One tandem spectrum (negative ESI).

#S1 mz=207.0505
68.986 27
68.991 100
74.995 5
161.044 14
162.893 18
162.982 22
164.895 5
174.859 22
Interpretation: Likely inorganic or metal-containing ion. This scan alone may not settle the call. The spectrum may be mixed. Eluted at 705 s. Energy setting: 21.5.

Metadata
Species: Solanum lycopersicum
MS platform: Thermo Q Exactive Plus Orbitrap
Study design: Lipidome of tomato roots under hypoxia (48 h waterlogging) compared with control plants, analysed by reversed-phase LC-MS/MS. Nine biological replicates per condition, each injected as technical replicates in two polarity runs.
Material: roots
Extract: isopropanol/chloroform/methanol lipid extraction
Treatment: control (no waterlogging)
Method: C30 reversed phase, negative mode
Strain: Moneymaker
Data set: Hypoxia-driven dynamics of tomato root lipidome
